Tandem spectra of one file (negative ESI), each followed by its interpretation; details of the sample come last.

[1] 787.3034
59.0139 100 "C2H3O2-"
89.0245 74 "C3H5O3-"
71.0139 55 "C3H3O2-"
101.0245 29 "C4H5O3-"
119.0352 29 "C4H7O4-"
113.0246 22 "C5H5O3-"
179.0563 12 "C6H11O6-"
371.1500 10 "C21H23O6-"
85.0296 10 "C4H5O2-"
161.0457 6 "C6H9O5-"
143.0352 6 "C6H7O4-"
341.1031 5 "C19H17O6-"
131.0353 4
95.0141 4
356.1265 3
87.0089 3
149.0456 3
313.1080 2
72.9932 2
83.0139 2
191.0559 2
73.0295 1
372.1491 1
147.0451 1
285.0398 1
57.0344 1
58.0061 1
165.0553 1
60.0172 1
90.0279 1
Call: Best ion formula, uncertain: C36H51O19-. Confidence 0.67. Energy setting: 27.5.

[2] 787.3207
664.2513 100 "C34H38N3O11- loss of C7H9NO"
134.0614 41 "C8H8NO-"
787.3172 37 "precursor"
755.2950 30 "C40H43N4O11- loss of CH4O"
59.0139 28 "C2H3O2-"
61.9883 26
122.0612 21 "C7H8NO-"
71.0139 17 "C3H3O2-"
279.1140 17 "C17H15N2O2-"
305.0939 15 "C18H13N2O3-"
632.2263 15 "C33H34N3O10- loss of C8H13NO2"
665.2568 13
277.0981 11 "C17H13N2O2-"
133.0294 10 "C8H5O2-"
264.0899 10
89.0246 9 "C3H5O3-"
291.1142 8 "C18H15N2O2-"
221.1075 8
101.0242 8 "C4H5O3-"
85.0297 8 "C4H5O2-"
73.0293 7 "C3H5O2-"
190.0507 7 "C10H8NO3-"
263.0814 7
152.0717 7 "C8H10NO2-"
337.1187 7 "C19H17N2O4-"
472.1853 6
113.0245 6 "C5H5O3-"
106.0663 6 "C7H8N-"
265.0976 6 "C16H13N2O2-"
96.9606 6
269.1300 5 "C16H17N2O2-"
177.0196 5 "C9H5O4-"
342.1599 4
756.3005 4
116.9287 4
195.0662 4 "C10H11O4-"
Call: Best ion formula, uncertain: C41H47N4O12-. Confidence 0.81. Energy setting: 27.5.

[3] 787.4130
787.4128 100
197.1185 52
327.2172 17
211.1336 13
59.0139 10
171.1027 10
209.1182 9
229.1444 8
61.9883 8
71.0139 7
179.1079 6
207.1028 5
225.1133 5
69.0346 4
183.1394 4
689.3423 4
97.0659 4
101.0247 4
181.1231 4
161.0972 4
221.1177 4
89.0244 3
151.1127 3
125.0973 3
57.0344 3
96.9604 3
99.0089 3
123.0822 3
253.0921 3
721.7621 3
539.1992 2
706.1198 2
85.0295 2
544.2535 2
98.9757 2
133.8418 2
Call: Low-mass fragments fit 125.0973 C8H13O-, 123.0822 C8H11O-, 101.0247 C4H5O3-, 99.0089 C4H3O3-, 97.0659 C6H9O-, 89.0244 C3H5O3-, 71.0139 C3H3O2-, 69.0346 C4H5O-, 59.0139 C2H3O2-, 57.0344 C3H5O-. Energy setting: 27.5.

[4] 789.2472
161.0246 100 "C9H5O3-"
455.1198 62 "C20H23O12-"
133.0298 23 "C8H5O2-"
293.0882 18 "C11H17O9-"
59.0139 14 "C2H3O2-"
179.0351 9 "C9H7O4-"
135.0454 8 "C8H7O2-"
789.2430 8 "precursor"
113.0245 7 "C5H5O3-"
89.0246 7 "C3H5O3-"
101.0244 5 "C4H5O3-"
469.1348 5 "C21H25O12-"
71.0139 5 "C3H3O2-"
61.9884 5
119.0353 4 "C4H7O4-"
456.1228 4
239.0562 3
162.0277 3
281.0671 3
659.1839 2
221.0459 2
131.0351 2
96.9602 2
165.0556 2
87.0088 2
85.0297 2
177.0560 2
69.0345 2
137.0245 1
631.1885 1
150.0333 1
155.1074 1
584.2195 1
132.0218 1
191.0567 1
Call: Best ion formula, uncertain: C34H45O21-. Confidence 0.75. Energy setting: 27.5.

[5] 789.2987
593.2244 100 "C29H37O13- loss of C10H12O4"
134.0375 65 "C8H6O2-•"
193.0507 45 "C10H9O4-"
166.0637 40 "C9H10O3-•"
150.0324 39 "C8H6O3-•"
175.0402 38 "C10H7O3-"
160.0167 36
165.0558 26 "C9H9O3-"
341.1033 23 "C19H17O6-"
121.0298 16 "C7H5O2-"
181.0872 15 "C10H13O3-"
149.0244 13 "C8H5O3-"
195.0664 9 "C10H11O4-"
132.0217 9
594.2280 8
133.0299 8 "C8H5O2-"
122.0378 8
411.1296 7 "C19H23O10-"
149.0611 7 "C9H9O2-"
789.2964 5 "precursor"
282.0906 5
135.0459 5 "C8H7O2-"
59.0138 4 "C2H3O2-"
371.1148 4 "C20H19O7-"
117.0349 4
61.9883 3
161.0250 3
178.0267 3
71.0137 2
93.0346 2
741.2751 2
164.0478 2
267.0663 2
177.0190 2
137.0245 2
180.0426 2
Call: C39H49O17-; most likely C39H50O17 as [M-H]-. No structure assigned. Confidence 0.70. Energy setting: 27.5.

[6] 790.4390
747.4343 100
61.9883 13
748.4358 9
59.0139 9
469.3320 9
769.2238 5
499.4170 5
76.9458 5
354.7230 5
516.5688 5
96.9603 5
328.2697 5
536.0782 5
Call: Mass differences fit HNCO to 747.4343. Low-mass fragments fit 59.0139 C2H3O2-. Energy setting: 27.5.

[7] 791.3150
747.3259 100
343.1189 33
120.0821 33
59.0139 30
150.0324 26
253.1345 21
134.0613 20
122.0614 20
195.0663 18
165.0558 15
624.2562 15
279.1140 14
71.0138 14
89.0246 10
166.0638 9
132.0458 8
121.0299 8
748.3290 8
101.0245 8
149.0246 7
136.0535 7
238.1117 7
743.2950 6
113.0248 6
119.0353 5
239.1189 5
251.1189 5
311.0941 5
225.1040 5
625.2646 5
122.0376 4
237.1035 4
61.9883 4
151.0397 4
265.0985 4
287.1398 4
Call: Mass differences fit CO2 to 747.3259. Low-mass fragments fit 122.0614 C7H8NO-, 120.0821 C8H10N-, 119.0353 C4H7O4-, 113.0248 C5H5O3-, 101.0245 C4H5O3-, 89.0246 C3H5O3-, 71.0138 C3H3O2-, 59.0139 C2H3O2-. Energy setting: 27.5.

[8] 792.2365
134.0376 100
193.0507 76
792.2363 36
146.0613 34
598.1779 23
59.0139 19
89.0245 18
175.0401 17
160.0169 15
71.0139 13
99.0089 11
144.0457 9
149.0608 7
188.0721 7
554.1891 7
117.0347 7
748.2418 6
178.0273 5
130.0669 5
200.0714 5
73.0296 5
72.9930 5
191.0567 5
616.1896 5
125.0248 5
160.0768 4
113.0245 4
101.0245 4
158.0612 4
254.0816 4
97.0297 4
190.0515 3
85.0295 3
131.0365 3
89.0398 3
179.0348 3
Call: Low-mass fragments fit 130.0669 C9H8N-, 99.0089 C4H3O3-, 89.0245 C3H5O3-, 73.0296 C3H5O2-, 71.0139 C3H3O2-, 59.0139 C2H3O2-. Commonly read as 89.0245 (lactate), though other structures fit. Energy setting: 27.5.

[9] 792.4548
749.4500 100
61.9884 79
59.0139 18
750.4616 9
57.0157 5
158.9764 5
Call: Mass differences fit HNCO to 749.4500. Low-mass fragments fit 59.0139 C2H3O2-. Energy setting: 27.5.

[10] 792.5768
297.2437 100 "C18H33O3-"
183.1391 36 "C11H19O2-"
255.2332 27 "C16H31O2-"
480.3101 23 "C23H47NO7P-"
78.9591 5 "O3P-"
279.2332 5 "C18H31O2-"
298.2474 4
224.0693 2
481.3129 1
256.2363 1
Call: Best ion formula, uncertain: C42H83NO10P-. Class: Glycerophospholipids. Confidence 0.78. Energy setting: 27.5.

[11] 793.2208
177.0194 100 "C9H5O4-"
133.0297 11 "C8H5O2-"
793.2189 8 "precursor"
93.0347 6 "C6H5O-"
137.0246 5 "C7H5O3-"
105.0347 5 "C7H5O-"
663.1578 4 "C30H31O17- loss of C6H10O3"
459.0934 4
178.0226 3
89.0398 3
176.0118 2
69.0988 1
191.0350 1
59.0138 1
149.0245 1
473.1102 1
Call: Best ion formula, uncertain: C36H41O20-. Confidence 0.61. Energy setting: 27.5.

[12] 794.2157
135.0453 100 "C8H7O2-"
179.0351 64 "C9H7O4-"
161.0245 44 "C9H5O3-"
734.1940 25 "C33H36NO18- loss of C2H4O2"
133.0295 18 "C8H5O2-"
794.2151 17 "precursor"
510.1406 13 "C26H24NO10-"
146.0248 12
750.2233 10 "C34H40NO18- loss of CO2"
144.0454 10 "C9H6NO-"
59.0138 8 "C2H3O2-"
134.0380 7
216.0664 6 "C12H10NO3-"
158.0615 6 "C10H8NO-"
89.0245 6 "C3H5O3-"
71.0138 6 "C3H3O2-"
118.0300 4 "C7H4NO-"
735.1962 3
251.0562 3
776.2012 3
732.2117 3
136.0486 3
99.0090 3
125.0245 3
160.0410 3
311.0782 3
85.0296 2
348.1092 2
107.0506 2
180.0383 2
228.0658 2
162.0274 2
172.0403 2
170.0612 2
511.1479 2
200.0723 2
Call: Best ion formula, uncertain: C35H40NO20-. Confidence 0.57. Energy setting: 27.5.

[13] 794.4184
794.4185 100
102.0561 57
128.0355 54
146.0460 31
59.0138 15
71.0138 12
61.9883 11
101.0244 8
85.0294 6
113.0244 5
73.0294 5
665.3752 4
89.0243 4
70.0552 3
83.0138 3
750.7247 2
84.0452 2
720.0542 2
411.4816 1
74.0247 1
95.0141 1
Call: Low-mass fragments fit 128.0355 C5H6NO3-, 113.0244 C5H5O3-, 102.0561 C4H8NO2-, 101.0244 C4H5O3-, 89.0243 C3H5O3-, 85.0294 C4H5O2-, 73.0294 C3H5O2-, 71.0138 C3H3O2-, 59.0138 C2H3O2-. Energy setting: 27.5.

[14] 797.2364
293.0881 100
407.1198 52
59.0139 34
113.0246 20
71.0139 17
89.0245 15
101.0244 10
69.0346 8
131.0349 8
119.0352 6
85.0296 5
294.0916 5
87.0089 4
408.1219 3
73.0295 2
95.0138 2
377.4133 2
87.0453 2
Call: Low-mass fragments fit 113.0246 C5H5O3-, 101.0244 C4H5O3-, 89.0245 C3H5O3-, 85.0296 C4H5O2-, 71.0139 C3H3O2-, 69.0346 C4H5O-, 59.0139 C2H3O2-. Commonly read as 113.0246 (hexuronic acid or hexose fragment), though other structures fit. Energy setting: 27.5.

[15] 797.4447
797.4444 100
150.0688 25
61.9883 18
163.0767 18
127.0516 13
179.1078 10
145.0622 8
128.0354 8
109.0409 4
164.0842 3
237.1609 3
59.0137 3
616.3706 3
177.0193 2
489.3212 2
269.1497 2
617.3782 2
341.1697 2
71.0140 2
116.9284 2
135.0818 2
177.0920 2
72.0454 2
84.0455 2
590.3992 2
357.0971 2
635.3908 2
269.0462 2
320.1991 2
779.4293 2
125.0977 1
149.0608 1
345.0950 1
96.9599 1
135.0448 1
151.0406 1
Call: Low-mass fragments fit 145.0622 C5H9N2O3-, 135.0818 C9H11O-, 128.0354 C5H6NO3-, 127.0516 C5H7N2O2-, 125.0977 C8H13O-, 109.0409 C5H5N2O-, 84.0455 C4H6NO-, 72.0454 C3H6NO-, 71.0140 C3H3O2-, 59.0137 C2H3O2-. Energy setting: 27.5.

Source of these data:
Species named by the depositors: Clematis chinensis
MS platform: Q Exactive
Study: Reference metabolome of Clematis chinensis, several tissues, redundant spectra removed
